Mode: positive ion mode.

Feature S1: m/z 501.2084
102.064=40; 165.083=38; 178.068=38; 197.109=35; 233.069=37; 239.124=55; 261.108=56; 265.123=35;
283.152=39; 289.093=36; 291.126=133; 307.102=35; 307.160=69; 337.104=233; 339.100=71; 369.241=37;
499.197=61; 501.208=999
Ion formula probably C25H34NaO9+. This ion alone may not settle the call. Elutes at 3.2 min.
Peak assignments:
- 239.124 = C11H20NaO4+
- 261.108 = C13H18NaO4+
- 289.093 = C12H17O8+
- 337.104 = C18H18NaO5+
- 501.208 = C25H34NaO9+ (precursor)

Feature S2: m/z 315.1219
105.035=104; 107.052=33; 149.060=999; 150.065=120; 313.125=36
Likely Diethylene glycol dibenzoate, O=C(OCCOCCOC(=O)c1ccccc1)c1ccccc1 (C18H18O5, [M+H]+). This scan alone may not settle the call. Elutes at 3.2 min.
Structure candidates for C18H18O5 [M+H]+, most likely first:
- Diethylene glycol dibenzoate, O=C(OCCOCCOC(=O)c1ccccc1)c1ccccc1: 0.83
- not listed: 0.17
Peak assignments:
- 105.035 = C7H5O+ benzoyl
- 149.060 = C9H9O2+ (piece *CCOC(=O)c1ccccc1)

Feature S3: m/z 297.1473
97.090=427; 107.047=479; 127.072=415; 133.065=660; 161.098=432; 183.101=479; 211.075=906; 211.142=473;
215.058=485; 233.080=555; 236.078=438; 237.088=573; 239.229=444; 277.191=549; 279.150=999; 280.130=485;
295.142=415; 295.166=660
The ion is C19H21O3+. This scan alone may not settle the call. Some main peaks are unassigned, so the spectrum may be mixed. Elutes at 3.2 min.

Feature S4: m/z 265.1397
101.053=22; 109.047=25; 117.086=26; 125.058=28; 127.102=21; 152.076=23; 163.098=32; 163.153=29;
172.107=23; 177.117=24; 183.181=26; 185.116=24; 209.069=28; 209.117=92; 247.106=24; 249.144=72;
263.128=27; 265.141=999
Ion formula probably C15H21O4+. This scan alone may not settle the call. Elutes at 3.1 min.

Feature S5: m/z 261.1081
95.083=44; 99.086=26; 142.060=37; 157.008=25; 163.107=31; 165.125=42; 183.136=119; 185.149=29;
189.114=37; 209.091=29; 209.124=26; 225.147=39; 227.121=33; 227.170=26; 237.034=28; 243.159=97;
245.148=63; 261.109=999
Ion formula probably C13H18NaO4+. This ion alone may not settle the call. Elutes at 3.2 min.

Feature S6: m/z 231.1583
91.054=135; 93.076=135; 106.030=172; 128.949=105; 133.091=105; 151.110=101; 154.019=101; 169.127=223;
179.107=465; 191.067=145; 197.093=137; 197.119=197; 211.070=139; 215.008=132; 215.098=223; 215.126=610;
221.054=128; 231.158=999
Ion formula probably C12H23O4+. This ion alone may not settle the call. Elutes at 3.1 min.

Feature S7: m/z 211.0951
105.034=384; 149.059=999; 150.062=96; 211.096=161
Likely 2-(2-Hydroxyethoxy)ethyl benzoate, O=C(OCCOCCO)c1ccccc1 (C11H14O4, [M+H]+). Likely class: Benzene and substituted derivatives. Elutes at 3.3 min.
Structure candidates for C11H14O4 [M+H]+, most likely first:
- 2-(2-Hydroxyethoxy)ethyl benzoate, O=C(OCCOCCO)c1ccccc1: 0.76
- not listed: 0.24
Peak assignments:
- 105.034 = C7H5O+ benzoyl
- 149.059 = C9H9O2+ (piece *CCOC(=O)c1ccccc1)
- 211.096 = C11H15O4+ (precursor)

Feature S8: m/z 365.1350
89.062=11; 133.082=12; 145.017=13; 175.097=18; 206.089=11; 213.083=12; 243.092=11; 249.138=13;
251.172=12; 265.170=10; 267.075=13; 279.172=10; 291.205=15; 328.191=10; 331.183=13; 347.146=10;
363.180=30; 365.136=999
The ion is C20H22NaO5+. This ion alone may not settle the call. Elutes at 3.1 min.

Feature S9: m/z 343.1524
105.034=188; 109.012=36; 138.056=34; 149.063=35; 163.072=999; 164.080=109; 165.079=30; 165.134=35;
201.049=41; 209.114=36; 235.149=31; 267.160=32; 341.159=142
The ion is C20H23O5+. This scan alone may not settle the call. Some main peaks are unassigned, so the spectrum may be mixed. Elutes at 3.1 min.

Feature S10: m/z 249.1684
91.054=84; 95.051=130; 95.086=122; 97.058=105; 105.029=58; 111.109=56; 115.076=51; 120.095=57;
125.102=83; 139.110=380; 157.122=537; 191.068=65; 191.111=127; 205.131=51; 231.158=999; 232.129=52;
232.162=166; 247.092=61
Tentatively the lipid MG 9:0;O (C12H24O5, [M+H]+). Elutes at 3.1 min.
Peak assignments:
- 91.054 = C7H7+
- 95.086 = C7H11+
- 115.076 = C6H11O2+
- 139.110 = C9H15O+
- 157.122 = C9H17O2+ (C3H8O3 lost)
- 231.158 = C12H23O4+ (H2O lost)

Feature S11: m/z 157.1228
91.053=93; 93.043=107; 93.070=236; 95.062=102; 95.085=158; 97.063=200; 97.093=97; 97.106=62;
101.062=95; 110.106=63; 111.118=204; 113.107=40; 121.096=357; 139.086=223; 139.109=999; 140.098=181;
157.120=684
Neutral losses: NH3 to 140.098, CH2O2 to 111.118. Fragments with one fitting formula: 111.118 C8H15+. Elutes at 3.2 min.

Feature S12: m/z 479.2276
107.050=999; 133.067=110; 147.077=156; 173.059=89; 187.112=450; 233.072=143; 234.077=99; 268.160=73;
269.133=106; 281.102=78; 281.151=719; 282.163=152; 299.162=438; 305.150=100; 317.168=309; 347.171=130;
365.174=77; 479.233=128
Tentatively OCC1OC(OC(CCc2ccc(O)cc2)CC(O)CCc2ccc(O)cc2)C(O)C(O)C1O or a related isomer (C25H34O9, [M+H]+). Elutes at 3.2 min.
Structure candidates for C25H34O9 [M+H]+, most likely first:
- OCC1OC(OC(CCc2ccc(O)cc2)CC(O)CCc2ccc(O)cc2)C(O)C(O)C1O: 0.31
- OCC1OC(OC(CCc2ccc(O)cc2)C(O)CCCc2ccc(O)cc2)C(O)C(O)C1O: 0.04
- not listed: 0.65
Peak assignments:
- 107.050 = C7H7O+
- 173.059 = C11H9O2+
- 187.112 = C13H15O+
- 281.102 = C14H17O6+
- 281.151 = C19H21O2+
- 299.162 = C19H23O3+
- 347.171 = C16H27O8+
- 365.174 = C23H25O4+
- 479.233 = C25H35O9+ (precursor)

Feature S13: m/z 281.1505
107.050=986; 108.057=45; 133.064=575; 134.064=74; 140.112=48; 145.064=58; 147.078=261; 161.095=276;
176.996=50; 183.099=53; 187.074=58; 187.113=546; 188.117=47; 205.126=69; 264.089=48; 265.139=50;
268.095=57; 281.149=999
Ranked ion formulas (unconfirmed): C14H21N2O4+ 0.24. Elutes at 3.2 min.

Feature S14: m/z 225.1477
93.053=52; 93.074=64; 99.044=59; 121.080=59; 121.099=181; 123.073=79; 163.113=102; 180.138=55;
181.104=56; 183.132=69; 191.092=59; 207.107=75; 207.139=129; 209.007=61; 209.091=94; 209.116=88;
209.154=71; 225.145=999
Neutral losses: H2O to 207.139. Fragments with one fitting formula: 93.053 C3H9O3+. Elutes at 3.2 min.

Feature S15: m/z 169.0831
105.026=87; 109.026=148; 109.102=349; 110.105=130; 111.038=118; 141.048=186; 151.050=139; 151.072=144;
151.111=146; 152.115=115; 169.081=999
Neutral losses: H2O to 151.072. Elutes at 3.0 min.

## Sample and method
Species: Homo sapiens
Acquired on: maXis
Clinical group: deceased
Extract: 80% methanol
Material: skin swab
Method: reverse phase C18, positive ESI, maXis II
Treatment: decomposition of donor body outdoors
Title: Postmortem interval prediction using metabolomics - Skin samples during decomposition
